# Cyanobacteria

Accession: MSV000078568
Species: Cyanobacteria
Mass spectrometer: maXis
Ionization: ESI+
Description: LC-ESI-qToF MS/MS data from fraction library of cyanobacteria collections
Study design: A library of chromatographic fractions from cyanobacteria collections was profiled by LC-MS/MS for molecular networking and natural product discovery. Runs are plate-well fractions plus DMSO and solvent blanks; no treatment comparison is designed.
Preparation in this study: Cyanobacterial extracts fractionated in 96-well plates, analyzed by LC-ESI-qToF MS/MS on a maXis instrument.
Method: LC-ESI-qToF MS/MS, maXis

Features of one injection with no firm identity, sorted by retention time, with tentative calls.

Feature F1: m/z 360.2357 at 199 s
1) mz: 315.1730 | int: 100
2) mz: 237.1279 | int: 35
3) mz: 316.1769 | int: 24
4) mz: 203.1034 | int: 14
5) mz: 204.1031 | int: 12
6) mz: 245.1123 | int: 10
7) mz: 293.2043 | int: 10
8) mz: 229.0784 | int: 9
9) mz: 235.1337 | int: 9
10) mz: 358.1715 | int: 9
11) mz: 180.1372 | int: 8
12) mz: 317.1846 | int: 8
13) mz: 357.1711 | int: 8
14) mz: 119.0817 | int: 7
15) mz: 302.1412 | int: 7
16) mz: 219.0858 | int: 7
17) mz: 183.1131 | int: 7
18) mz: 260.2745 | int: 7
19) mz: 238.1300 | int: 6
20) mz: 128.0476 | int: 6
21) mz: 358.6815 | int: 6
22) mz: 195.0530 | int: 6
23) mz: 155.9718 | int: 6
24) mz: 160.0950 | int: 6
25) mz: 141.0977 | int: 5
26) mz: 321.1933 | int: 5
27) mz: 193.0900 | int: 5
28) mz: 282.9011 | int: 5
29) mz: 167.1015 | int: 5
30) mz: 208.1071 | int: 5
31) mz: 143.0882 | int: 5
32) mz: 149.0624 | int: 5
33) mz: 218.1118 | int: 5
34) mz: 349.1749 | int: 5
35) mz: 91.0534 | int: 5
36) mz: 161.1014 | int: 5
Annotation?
Tentative composition C18H34NO6+. This ion alone may not settle the call. Some main peaks are unassigned, so the spectrum may be mixed.

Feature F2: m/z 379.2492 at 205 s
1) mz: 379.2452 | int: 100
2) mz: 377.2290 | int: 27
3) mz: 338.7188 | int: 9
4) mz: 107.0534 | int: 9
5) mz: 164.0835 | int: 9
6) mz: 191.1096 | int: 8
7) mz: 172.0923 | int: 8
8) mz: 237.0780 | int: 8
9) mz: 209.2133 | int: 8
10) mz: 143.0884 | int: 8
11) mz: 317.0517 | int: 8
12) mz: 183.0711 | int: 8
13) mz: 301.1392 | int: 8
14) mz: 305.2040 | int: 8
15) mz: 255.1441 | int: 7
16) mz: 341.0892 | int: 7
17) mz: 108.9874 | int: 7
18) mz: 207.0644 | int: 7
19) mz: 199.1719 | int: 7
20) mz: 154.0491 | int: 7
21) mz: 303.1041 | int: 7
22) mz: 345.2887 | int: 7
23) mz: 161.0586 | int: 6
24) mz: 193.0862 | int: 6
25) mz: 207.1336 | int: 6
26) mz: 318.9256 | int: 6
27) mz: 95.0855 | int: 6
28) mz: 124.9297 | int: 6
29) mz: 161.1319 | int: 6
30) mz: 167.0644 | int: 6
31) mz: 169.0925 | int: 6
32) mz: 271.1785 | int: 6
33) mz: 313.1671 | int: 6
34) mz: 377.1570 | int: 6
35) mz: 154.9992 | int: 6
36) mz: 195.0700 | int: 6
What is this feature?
Tentative composition C22H35O5+.

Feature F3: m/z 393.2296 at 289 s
1) mz: 235.1302 | int: 100
2) mz: 289.1757 | int: 11 | ann: C16H26NaO3+
3) mz: 236.1331 | int: 9
4) mz: 290.1808 | int: 4
Annotation?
Ion C20H34NaO6+, likely [M+Na]+ of C20H34O6; structure open.

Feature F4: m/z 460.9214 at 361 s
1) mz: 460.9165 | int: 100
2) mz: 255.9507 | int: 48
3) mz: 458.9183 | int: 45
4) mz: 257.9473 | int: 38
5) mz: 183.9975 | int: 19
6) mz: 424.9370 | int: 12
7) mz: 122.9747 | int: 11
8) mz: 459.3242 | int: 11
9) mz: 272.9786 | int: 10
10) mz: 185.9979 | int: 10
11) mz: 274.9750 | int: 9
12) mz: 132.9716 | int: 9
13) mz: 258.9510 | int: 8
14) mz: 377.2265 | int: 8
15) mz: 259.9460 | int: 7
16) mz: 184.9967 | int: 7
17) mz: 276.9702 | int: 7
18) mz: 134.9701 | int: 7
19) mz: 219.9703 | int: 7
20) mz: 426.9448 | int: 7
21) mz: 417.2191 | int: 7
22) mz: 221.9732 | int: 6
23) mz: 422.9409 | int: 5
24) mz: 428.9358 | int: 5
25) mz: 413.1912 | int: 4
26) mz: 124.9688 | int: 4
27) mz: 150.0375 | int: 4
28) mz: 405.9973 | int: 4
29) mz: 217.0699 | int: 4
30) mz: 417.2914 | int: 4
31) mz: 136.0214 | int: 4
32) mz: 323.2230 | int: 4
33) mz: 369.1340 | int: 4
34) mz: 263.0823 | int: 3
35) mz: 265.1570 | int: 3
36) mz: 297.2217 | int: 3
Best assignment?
Reads as inorganic or metal-containing ion. A better scan would help confirm this.

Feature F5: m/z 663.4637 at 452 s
1) mz: 343.2237 | int: 100
2) mz: 344.2263 | int: 21
3) mz: 345.2370 | int: 9 | ann: C20H34NaO3+
4) mz: 367.2058 | int: 6 | ann: C18H32NaO6+
5) mz: 226.9624 | int: 6
6) mz: 368.2325 | int: 6
7) mz: 284.0545 | int: 5
8) mz: 552.7404 | int: 5
9) mz: 301.0635 | int: 5
10) mz: 345.1718 | int: 5 | ann: C20H25O5+
11) mz: 560.2760 | int: 5
12) mz: 175.1107 | int: 5
13) mz: 259.1558 | int: 5 | ann: C13H23O5+
14) mz: 319.2350 | int: 5
15) mz: 585.8162 | int: 5
16) mz: 135.0738 | int: 4
17) mz: 288.6821 | int: 4
18) mz: 377.2004 | int: 4
19) mz: 387.0981 | int: 4
20) mz: 488.2137 | int: 4
21) mz: 294.9446 | int: 4
22) mz: 304.8951 | int: 4
23) mz: 352.8861 | int: 4
24) mz: 528.8595 | int: 4
25) mz: 109.0998 | int: 4
26) mz: 208.9315 | int: 4
27) mz: 327.2325 | int: 4
28) mz: 335.1774 | int: 4
29) mz: 369.0961 | int: 4
30) mz: 618.3475 | int: 4
31) mz: 507.3109 | int: 4 | ann: C30H44NaO5+
32) mz: 563.8479 | int: 4
33) mz: 346.2292 | int: 4
34) mz: 348.1687 | int: 4
35) mz: 453.1455 | int: 4
36) mz: 663.4623 | int: 4 | ann: C40H64NaO6+ precursor
Identity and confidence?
Tentative composition C40H64NaO6+.

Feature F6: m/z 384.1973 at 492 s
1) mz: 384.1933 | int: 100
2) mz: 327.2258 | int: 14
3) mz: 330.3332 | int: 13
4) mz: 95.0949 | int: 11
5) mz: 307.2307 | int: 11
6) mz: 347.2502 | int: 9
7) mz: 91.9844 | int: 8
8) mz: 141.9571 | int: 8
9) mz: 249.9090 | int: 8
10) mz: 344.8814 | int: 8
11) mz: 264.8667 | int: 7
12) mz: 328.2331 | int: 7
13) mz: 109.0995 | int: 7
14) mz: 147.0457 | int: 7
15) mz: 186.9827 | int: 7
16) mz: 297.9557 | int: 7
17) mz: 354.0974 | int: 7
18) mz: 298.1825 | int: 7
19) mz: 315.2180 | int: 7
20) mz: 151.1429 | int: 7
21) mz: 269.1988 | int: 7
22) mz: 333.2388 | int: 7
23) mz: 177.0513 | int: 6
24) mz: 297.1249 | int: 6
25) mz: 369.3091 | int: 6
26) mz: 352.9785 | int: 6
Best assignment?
Tentative composition C24H27NNaO2+. A better scan would help confirm this.
